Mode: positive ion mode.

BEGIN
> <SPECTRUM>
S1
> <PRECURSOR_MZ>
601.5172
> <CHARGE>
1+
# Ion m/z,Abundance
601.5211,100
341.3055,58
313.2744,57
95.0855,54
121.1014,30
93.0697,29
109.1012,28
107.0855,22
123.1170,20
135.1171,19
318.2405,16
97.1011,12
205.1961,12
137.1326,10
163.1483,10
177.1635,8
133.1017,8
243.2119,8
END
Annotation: Best ion formula, uncertain: C39H69O4+. Elutes at 48.6 min.

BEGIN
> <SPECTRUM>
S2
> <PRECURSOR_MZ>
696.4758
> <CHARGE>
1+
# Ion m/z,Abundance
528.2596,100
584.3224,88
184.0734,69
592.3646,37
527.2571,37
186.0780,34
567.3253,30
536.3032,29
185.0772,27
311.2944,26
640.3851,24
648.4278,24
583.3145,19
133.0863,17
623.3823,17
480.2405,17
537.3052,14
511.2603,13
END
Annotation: Best ion formula, uncertain: C42H67NO5P+. This scan alone may not settle the call. Elutes at 48.8 min.

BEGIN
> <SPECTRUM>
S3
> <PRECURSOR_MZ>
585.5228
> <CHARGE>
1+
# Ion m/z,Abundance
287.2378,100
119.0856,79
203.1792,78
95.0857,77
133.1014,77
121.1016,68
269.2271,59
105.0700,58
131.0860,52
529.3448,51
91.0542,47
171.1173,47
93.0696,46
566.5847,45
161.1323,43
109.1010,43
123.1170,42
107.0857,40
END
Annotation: Ion C39H69O3+, likely [M+H]+ of C39H68O3; structure open. Estimated probability 0.72. Elutes at 47.4 min.
Ranked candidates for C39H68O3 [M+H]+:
- 23% nonadecanoyl (5Z,8Z,11Z,14Z)-icosa-5,8,11,14-tetraenoate, CCCCCC=CCC=CCC=CCC=CCCCC(=O)OC(=O)CCCCCCCCCCCCCCCCCC
- 3% CCCCCC=CCC=CCC=CCC=CCCCC(=O)OCC(=O)CCCCCCCCCCCCCCCCC (in silico)
- 74% something else

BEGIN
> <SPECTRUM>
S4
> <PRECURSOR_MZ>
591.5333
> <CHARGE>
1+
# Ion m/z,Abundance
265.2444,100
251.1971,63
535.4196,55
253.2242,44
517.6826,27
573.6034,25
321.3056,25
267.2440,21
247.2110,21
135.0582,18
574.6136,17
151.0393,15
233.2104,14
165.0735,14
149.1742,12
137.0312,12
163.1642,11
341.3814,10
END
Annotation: Assigned ions: 233.2104 C13H29O3+, 151.0393 C8H7O3+. Best ion formula, uncertain: C38H71O4+. Some main peaks are unassigned, so the spectrum may be mixed. Elutes at 50.9 min.

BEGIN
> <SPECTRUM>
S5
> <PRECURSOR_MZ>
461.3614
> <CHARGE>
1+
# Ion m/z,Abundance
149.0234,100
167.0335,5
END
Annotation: Fragments: 167.0335 C8H7O4+, 149.0234 C8H5O3+. [M+H]+ of C29H48O4; a weak lead is 1-O-decyl 2-O-(9-methyldecyl) benzene-1,2-dicarboxylate, CCCCCCCCCCOC(=O)c1ccccc1C(=O)OCCCCCCCCC(C)C or something close to it. Estimated probability 0.52. Elutes at 47.0 min.
Ranked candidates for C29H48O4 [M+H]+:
- 25% 1-O-decyl 2-O-undecyl benzene-1,2-dicarboxylate, CCCCCCCCCCCOC(=O)c1ccccc1C(=O)OCCCCCCCCCC
- 4% CCCCCCCCCCCCCCOC(=O)c1ccccc1C(=O)OC(C(C)C)C(C)C
- 3% 2-O-heptan-2-yl 1-O-tetradecyl benzene-1,2-dicarboxylate, CCCCCCCCCCCCCCOC(=O)c1ccccc1C(=O)OC(C)CCCCC
- 3% 1-O-decyl 2-O-(9-methyldecyl) benzene-1,2-dicarboxylate, CCCCCCCCCCOC(=O)c1ccccc1C(=O)OCCCCCCCCC(C)C
- 65% something else

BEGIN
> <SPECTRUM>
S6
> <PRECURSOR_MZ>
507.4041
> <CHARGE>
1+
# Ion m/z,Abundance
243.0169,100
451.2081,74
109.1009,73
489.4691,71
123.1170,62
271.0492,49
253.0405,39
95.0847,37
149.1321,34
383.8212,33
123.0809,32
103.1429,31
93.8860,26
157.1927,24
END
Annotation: Best ion formula, uncertain: C31H55O5+. Elutes at 46.7 min.

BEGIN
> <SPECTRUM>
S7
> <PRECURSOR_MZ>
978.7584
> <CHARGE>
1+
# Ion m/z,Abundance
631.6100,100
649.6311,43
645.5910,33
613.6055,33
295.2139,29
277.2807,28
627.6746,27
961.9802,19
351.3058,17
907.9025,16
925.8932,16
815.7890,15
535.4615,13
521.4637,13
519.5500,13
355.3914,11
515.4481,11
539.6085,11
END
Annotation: Best ion formula, uncertain: C57H104NO11+. This scan alone may not settle the call. Elutes at 49.1 min.

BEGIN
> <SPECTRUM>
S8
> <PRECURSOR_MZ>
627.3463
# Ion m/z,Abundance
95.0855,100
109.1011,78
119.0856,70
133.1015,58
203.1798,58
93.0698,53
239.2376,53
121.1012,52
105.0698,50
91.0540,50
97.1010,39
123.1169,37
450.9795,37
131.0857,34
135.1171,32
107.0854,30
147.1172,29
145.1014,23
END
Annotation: Small ions: 133.1015 C10H13+, 121.1012 C9H13+, 119.0856 C9H11+, 109.1011 C8H13+, 105.0698 C8H9+, 95.0855 C7H11+, 93.0698 C7H9+, 91.0540 C7H7+. Possible markers: 91.0540 (benzyl or tropylium). Candidate ion formulas, none certain: C31H51N2O11+, score 0.20. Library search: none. Elutes at 48.3 min.

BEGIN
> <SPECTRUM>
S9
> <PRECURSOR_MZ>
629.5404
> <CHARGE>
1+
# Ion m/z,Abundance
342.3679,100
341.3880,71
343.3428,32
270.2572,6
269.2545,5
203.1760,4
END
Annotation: Best ion formula, uncertain: C41H71O4+. The selected precursor is its M+2 isotope peak. Elutes at 49.7 min.

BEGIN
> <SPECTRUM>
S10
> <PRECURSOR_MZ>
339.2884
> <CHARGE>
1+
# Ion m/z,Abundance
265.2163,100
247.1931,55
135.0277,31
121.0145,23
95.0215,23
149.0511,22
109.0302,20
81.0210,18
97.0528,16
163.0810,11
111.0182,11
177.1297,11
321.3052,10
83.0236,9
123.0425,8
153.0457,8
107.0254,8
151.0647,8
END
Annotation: Ion formula C21H39O3+; adduct and structure open. This scan alone may not settle the call. Some main peaks are unassigned, so the spectrum may be mixed. Elutes at 47.3 min.

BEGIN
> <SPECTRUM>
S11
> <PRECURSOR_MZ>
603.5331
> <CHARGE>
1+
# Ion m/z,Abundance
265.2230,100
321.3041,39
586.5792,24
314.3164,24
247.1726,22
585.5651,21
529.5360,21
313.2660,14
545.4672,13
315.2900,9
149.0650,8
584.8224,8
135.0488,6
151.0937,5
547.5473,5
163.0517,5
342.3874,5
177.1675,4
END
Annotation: Losses from the precursor: C2H2O3 to 529.5360. Main product ions: 547.5473 C37H71O2+, 529.5360 C37H69O+, 315.2900 C19H39O3+. Best ion formula, uncertain: C39H71O4+. Some main peaks are unassigned, so the spectrum may be mixed. Elutes at 48.8 min.

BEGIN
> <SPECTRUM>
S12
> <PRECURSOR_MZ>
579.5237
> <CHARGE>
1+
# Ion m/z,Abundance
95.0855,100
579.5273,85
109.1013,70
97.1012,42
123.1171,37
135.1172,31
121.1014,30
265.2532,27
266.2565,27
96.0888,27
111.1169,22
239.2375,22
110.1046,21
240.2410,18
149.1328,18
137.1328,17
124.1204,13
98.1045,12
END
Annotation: Small ions: 149.1328 C11H17+, 135.1172 C10H15+, 123.1171 C9H15+, 121.1014 C9H13+, 111.1169 C8H15+, 109.1013 C8H13+, 97.1012 C7H13+, 95.0855 C7H11+. Candidate ion formulas, none certain: C39H67N2O+, score 0.14. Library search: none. Elutes at 49.5 min.

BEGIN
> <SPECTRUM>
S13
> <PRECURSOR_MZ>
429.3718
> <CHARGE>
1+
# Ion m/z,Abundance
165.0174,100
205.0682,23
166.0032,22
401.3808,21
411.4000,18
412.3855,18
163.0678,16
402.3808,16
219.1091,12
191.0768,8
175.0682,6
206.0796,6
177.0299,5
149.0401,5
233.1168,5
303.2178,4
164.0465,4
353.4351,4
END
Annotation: Ion formula C29H49O2+; adduct and structure open. This scan alone may not settle the call. Some main peaks are unassigned, so the spectrum may be mixed. Elutes at 46.5 min.

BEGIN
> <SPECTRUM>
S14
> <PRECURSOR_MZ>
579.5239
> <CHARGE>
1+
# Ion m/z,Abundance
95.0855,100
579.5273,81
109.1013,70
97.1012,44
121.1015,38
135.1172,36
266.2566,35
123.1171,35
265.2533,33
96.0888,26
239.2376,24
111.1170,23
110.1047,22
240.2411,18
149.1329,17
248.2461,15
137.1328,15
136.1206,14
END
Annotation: Small ions: 149.1329 C11H17+, 135.1172 C10H15+, 123.1171 C9H15+, 121.1015 C9H13+, 111.1170 C8H15+, 109.1013 C8H13+, 97.1012 C7H13+, 95.0855 C7H11+. Candidate ion formulas, none certain: C39H67N2O+, score 0.12. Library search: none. Elutes at 48.4 min.

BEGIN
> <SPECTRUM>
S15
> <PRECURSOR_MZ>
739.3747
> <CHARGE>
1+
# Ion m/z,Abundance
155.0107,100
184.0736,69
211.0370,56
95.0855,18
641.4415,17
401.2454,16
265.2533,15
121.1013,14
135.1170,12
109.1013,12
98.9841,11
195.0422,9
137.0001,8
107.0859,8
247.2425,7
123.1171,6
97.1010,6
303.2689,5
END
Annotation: Small ions: 135.1170 C10H15+, 123.1171 C9H15+, 121.1013 C9H13+, 109.1013 C8H13+, 107.0859 C8H11+, 97.1010 C7H13+, 95.0855 C7H11+. Formula: undetermined. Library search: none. Elutes at 49.3 min.

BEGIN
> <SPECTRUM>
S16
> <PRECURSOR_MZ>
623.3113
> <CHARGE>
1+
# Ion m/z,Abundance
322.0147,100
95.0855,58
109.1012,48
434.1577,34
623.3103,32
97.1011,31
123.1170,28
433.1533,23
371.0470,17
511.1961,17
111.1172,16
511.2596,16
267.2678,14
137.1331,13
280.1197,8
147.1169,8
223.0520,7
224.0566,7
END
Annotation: Small ions: 147.1169 C11H15+, 137.1331 C10H17+, 123.1170 C9H15+, 111.1172 C8H15+, 109.1012 C8H13+, 97.1011 C7H13+, 95.0855 C7H11+. Formula: undetermined. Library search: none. Elutes at 45.8 min.

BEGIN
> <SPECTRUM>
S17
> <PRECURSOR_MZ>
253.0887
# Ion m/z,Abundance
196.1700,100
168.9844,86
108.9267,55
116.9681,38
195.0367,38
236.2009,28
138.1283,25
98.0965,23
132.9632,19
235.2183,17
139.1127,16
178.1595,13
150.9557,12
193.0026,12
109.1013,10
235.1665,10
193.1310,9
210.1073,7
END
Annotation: Small ions: 139.1127 C9H15O+, 109.1013 C8H13+. Formula: undetermined. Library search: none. Elutes at 46.0 min.

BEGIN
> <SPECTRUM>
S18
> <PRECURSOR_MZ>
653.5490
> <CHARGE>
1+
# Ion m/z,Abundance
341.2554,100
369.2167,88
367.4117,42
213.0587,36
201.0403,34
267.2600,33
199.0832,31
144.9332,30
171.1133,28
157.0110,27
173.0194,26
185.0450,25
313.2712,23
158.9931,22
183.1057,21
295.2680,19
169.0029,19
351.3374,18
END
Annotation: Ion formula C43H73O4+; adduct and structure open. This scan alone may not settle the call. Some main peaks are unassigned, so the spectrum may be mixed. Elutes at 50.1 min.

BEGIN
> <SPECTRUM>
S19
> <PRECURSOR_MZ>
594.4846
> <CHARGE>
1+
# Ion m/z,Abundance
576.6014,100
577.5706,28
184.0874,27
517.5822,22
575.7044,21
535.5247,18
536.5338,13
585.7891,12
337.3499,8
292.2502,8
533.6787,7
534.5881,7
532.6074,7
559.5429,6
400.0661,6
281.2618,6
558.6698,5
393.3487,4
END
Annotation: Ion formula C32H69NO6P+; adduct and structure open. This scan alone may not settle the call. Some main peaks are unassigned, so the spectrum may be mixed. Elutes at 48.7 min.

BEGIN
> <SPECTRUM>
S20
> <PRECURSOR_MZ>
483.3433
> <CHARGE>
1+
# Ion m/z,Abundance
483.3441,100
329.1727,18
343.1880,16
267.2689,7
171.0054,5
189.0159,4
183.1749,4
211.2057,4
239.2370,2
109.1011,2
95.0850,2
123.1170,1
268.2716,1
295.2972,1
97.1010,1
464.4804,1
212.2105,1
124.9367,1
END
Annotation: [M+Na]+ of C29H48O4; a weak lead is 2-O-(8-methylnonyl) 1-O-undecyl benzene-1,2-dicarboxylate, CCCCCCCCCCCOC(=O)c1ccccc1C(=O)OCCCCCCCC(C)C or something close to it. Estimated probability 0.52. Elutes at 47.5 min.
Ranked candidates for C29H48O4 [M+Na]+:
- 27% 1-O-decyl 2-O-undecyl benzene-1,2-dicarboxylate, CCCCCCCCCCCOC(=O)c1ccccc1C(=O)OCCCCCCCCCC
- 10% 1-O-decyl 2-O-(9-methyldecyl) benzene-1,2-dicarboxylate, CCCCCCCCCCOC(=O)c1ccccc1C(=O)OCCCCCCCCC(C)C
- 7% CC(C)CCCCCCCCOC(=O)c1ccccc1C(=O)OCCCCCCCC(C)C
- 5% 2-O-(8-methylnonyl) 1-O-undecyl benzene-1,2-dicarboxylate, CCCCCCCCCCCOC(=O)c1ccccc1C(=O)OCCCCCCCC(C)C
- 51% something else

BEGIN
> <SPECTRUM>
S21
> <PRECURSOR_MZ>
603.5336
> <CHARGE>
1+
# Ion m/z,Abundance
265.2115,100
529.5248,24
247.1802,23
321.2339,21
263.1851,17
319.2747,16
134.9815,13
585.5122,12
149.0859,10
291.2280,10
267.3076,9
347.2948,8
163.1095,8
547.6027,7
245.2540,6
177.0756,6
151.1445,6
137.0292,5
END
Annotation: Best ion formula, uncertain: C39H71O4+. This scan alone may not settle the call. Some main peaks are unassigned, so the spectrum may be mixed. Elutes at 49.8 min.

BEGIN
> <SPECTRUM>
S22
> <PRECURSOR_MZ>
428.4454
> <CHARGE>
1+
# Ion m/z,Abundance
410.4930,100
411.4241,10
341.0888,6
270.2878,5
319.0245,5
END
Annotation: Ion formula C27H58NO2+; adduct and structure open. This scan alone may not settle the call. Elutes at 45.8 min.

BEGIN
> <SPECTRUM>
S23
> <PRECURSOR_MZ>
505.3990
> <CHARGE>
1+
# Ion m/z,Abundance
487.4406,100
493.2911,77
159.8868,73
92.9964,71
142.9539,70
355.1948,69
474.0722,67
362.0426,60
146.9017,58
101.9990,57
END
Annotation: Likely siloxane background ion. This scan alone may not settle the call. Estimated probability 0.93. Elutes at 48.9 min.

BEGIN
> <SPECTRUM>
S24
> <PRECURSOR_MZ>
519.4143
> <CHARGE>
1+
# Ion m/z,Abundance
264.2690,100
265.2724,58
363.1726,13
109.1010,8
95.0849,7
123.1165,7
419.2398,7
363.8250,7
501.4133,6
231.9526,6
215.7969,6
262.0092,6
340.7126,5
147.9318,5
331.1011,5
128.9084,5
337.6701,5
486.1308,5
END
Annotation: Best ion formula, uncertain: C31H55N2O4+. This scan alone may not settle the call. Estimated probability 0.78. Elutes at 47.4 min.

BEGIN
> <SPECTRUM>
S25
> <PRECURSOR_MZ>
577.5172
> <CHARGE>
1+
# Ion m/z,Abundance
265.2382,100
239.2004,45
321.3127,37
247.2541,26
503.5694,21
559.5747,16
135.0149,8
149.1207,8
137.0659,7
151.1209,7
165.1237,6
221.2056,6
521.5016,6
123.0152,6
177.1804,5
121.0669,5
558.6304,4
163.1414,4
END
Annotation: Ion formula C37H69O4+; adduct and structure open. This scan alone may not settle the call. Some main peaks are unassigned, so the spectrum may be mixed. Elutes at 48.0 min.

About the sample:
Organism or sample type: Homo sapiens
Mass spectrometer: LTQ Orbitrap Velos
Material: Calu-3 2B4 cells
Time: 7 hours
Method: lipidomics, positive mode
Treatment: icMERS-CoV infection
Dataset: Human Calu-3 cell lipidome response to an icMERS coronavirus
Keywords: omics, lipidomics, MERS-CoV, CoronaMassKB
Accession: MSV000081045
